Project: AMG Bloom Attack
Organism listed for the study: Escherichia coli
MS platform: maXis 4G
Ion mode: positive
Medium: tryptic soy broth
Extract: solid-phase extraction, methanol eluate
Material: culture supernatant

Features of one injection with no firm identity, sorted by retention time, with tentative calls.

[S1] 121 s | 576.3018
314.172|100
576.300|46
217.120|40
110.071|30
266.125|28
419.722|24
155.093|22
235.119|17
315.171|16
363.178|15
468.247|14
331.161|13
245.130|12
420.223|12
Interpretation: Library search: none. Formula candidates: C27H46NO12+ (score 0.13, explains 79%).

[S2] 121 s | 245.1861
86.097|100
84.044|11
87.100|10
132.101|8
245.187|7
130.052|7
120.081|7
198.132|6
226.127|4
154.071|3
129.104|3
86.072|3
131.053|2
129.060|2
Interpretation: Peaks explained: 132.101 C6H14NO2+, 120.081 C8H10N+, 86.097 C5H12N+, 84.044 C4H6NO+. [M+H]+ of C12H24N2O3; probably H-Ile-Leu-OH, CCC(C)C(N)C(=O)NC(CC(C)C)C(=O)O or a near isomer. Likely class: Carboxylic acids and derivatives.
Chance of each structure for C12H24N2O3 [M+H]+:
  0.30 Leucylleucine, CC(C)CC(N)C(=O)NC(CC(C)C)C(=O)O
  0.08 H-Leu-Ile-OH, CCC(C)C(NC(=O)C(N)CC(C)C)C(=O)O
  0.06 H-Ile-Leu-OH, CCC(C)C(N)C(=O)NC(CC(C)C)C(=O)O
  0.04 Isoleucylisoleucine, CCC(C)C(N)C(=O)NC(C(=O)O)C(C)CC
  0.52 not listed

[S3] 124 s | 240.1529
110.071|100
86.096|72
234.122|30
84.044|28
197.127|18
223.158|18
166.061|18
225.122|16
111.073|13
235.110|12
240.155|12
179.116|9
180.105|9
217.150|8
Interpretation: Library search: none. Formula: undetermined. Low-mass fragments fit 86.096 C5H12N+. Commonly read as 86.096 (leucine or isoleucine immonium), though other structures fit.

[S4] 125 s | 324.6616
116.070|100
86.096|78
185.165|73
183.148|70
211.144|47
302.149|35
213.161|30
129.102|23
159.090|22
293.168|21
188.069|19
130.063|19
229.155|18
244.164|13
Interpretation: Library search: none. Formula: undetermined. Low-mass fragments fit 116.070 C5H10NO2+, 86.096 C5H12N+. Commonly read as 86.096 (leucine or isoleucine immonium), though other structures fit.

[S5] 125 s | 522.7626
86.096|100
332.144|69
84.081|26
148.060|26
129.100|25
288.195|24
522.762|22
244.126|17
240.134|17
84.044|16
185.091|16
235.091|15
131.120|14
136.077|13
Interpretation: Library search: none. Formula: undetermined. Low-mass fragments fit 86.096 C5H12N+, 84.081 C5H10N+. Commonly read as 86.096 (leucine or isoleucine immonium), 84.081 (lysine or pipecolate immonium), though other structures fit.

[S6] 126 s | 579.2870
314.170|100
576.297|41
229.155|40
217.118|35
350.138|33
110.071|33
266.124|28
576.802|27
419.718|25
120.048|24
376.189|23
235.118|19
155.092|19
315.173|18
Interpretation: C25H39N8O8+; most likely C25H38N8O8 as [M+H]+. No structure assigned.

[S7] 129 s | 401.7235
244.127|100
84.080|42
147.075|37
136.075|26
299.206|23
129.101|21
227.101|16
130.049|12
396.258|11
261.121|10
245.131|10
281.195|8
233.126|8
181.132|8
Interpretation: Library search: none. Formula: undetermined. Low-mass fragments fit 147.075 C5H11N2O3+, 84.080 C5H10N+. Commonly read as 84.080 (lysine or pipecolate immonium), though other structures fit.

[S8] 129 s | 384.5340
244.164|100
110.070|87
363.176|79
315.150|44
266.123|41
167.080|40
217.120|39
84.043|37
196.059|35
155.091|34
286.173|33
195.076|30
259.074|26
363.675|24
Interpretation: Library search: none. Formula: undetermined.

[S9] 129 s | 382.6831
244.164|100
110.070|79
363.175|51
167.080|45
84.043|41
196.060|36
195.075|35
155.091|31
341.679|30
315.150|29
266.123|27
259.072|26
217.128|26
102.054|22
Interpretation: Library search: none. Formula: undetermined. Low-mass fragments fit 102.054 C4H8NO2+.

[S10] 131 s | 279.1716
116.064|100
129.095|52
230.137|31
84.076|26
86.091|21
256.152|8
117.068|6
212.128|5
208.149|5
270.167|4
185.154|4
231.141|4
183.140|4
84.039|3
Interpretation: Best ion formula, uncertain: C15H23N2O3+. This scan alone may not settle the call. Some main peaks are unassigned, so the spectrum may be mixed.

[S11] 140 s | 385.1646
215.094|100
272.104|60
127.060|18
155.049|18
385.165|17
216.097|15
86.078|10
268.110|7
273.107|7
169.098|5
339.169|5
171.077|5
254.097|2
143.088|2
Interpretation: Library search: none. Formula: undetermined.

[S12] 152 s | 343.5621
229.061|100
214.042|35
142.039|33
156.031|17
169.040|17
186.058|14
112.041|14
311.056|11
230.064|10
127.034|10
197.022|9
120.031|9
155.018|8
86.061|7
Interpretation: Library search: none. Formula: undetermined. Low-mass fragments fit 112.041 C5H6NO2+, 86.061 C4H8NO+.

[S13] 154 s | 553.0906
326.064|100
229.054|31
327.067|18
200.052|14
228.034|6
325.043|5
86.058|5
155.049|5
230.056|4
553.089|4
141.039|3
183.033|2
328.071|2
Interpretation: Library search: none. Formula candidates: C14H27N4O15P2+ (score 0.09, explains 100%).

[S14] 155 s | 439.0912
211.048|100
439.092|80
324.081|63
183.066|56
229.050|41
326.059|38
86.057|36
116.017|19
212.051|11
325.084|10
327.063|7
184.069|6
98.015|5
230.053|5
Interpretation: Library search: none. Formula candidates: C17H19N4O8S+ (score 0.11, explains 98%).

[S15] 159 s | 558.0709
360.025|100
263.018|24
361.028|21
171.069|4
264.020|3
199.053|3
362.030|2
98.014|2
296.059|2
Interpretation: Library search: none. Formula candidates: C25H20NO12S+ (score 0.20, explains 100%).

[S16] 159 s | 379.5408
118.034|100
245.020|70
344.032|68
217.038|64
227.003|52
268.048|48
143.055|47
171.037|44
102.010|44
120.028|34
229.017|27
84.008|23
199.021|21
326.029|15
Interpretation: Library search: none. Formula: undetermined. Low-mass fragments fit 84.008 C3H2NO2+.

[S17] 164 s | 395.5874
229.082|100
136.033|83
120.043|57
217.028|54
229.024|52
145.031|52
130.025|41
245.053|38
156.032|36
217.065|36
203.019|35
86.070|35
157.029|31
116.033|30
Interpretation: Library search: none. Formula: undetermined. Low-mass fragments fit 116.033 C4H6NO3+, 86.070 C3H8N3+.

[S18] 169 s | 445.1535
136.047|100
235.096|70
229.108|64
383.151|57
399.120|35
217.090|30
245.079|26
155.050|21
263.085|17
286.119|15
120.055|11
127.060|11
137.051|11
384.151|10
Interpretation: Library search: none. Formula candidates: C21H25N4O5S+ (score 0.22, explains 97%).

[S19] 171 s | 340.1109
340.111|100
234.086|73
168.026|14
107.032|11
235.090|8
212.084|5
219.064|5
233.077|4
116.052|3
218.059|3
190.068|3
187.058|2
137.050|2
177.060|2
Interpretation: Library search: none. Formula candidates: C15H19FN3O3S+ (score 0.47, explains 100%). Low-mass fragments fit 107.032 C3H7O4+.

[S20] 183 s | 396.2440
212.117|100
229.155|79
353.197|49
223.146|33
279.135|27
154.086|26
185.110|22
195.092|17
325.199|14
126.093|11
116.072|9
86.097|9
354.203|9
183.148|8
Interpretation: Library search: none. Formula: undetermined. Low-mass fragments fit 86.097 C5H12N+.

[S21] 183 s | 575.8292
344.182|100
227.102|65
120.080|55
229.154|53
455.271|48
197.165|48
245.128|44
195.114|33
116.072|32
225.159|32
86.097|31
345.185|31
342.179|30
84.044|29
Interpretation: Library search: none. Formula: undetermined. Low-mass fragments fit 86.097 C5H12N+. Commonly read as 86.097 (leucine or isoleucine immonium), though other structures fit.

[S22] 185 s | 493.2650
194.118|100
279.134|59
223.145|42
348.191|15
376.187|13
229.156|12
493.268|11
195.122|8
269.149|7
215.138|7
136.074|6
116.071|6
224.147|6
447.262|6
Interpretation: C24H37N4O7+; most likely C24H36N4O7 as [M+H]+. No structure assigned.

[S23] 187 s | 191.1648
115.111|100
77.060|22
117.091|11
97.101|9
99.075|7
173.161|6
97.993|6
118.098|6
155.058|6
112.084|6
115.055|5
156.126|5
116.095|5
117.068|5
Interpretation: C10H23O3+; most likely C10H22O3 as [M+H]+. No structure assigned. This scan alone may not settle the call.
Chance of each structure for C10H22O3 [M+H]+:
  0.12 1-(1-butoxypropan-2-yloxy)propan-2-ol, CCCCOCC(C)OCC(C)O
  0.88 not listed

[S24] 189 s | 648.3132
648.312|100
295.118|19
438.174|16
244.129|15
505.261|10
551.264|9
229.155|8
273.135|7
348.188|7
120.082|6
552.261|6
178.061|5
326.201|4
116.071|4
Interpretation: C31H43N7NaO7+; most likely C31H43N7O7 as [M+Na]+. No structure assigned. Another ion of the same compound would help confirm this.

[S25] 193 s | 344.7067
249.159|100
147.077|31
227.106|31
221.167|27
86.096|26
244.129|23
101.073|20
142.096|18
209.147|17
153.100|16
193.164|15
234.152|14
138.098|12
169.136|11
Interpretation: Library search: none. Formula: undetermined. Low-mass fragments fit 86.096 C5H12N+. Commonly read as 86.096 (leucine or isoleucine immonium), though other structures fit.

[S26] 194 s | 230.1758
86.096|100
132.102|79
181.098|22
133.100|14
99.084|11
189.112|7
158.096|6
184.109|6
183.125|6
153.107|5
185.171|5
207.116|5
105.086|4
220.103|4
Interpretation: C12H24NO3+; most likely C12H23NO3 as [M+H]+. No structure assigned. Likely class: Carboxylic acids and derivatives. This scan alone may not settle the call.

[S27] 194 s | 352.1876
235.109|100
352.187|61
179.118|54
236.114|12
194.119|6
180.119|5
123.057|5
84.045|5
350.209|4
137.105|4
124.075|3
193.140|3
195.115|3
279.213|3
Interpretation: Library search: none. Formula candidates: C17H26N3O5+ (score 0.15, explains 79%). Low-mass fragments fit 84.045 C4H6NO+.

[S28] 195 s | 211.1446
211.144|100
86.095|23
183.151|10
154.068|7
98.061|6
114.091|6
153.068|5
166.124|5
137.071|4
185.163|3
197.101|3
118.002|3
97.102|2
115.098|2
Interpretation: Tentatively Cyclo(proline-leucine), CC(C)CC1NC(=O)C2CCCN2C1=O or a related isomer (C11H18N2O2, [M+H]+). Likely class: Carboxylic acids and derivatives.
Chance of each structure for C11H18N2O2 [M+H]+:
  0.34 Cyclo(proline-leucine), CC(C)CC1NC(=O)C2CCCN2C1=O
  0.04 CCCCC1NC(=O)C2CCCN2C1=O
  0.62 not listed

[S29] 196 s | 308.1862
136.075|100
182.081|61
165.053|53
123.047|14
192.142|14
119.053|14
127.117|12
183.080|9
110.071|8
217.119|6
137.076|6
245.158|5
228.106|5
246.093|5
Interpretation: [M+H]+ of C17H25NO4; probably Tyr-C8:0, CCCCCCCC(=O)NC(Cc1ccc(O)cc1)C(=O)O or a near isomer. This scan alone may not settle the call.
Chance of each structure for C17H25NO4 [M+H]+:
  0.28 Tyr-C8:0, CCCCCCCC(=O)NC(Cc1ccc(O)cc1)C(=O)O
  0.72 not listed
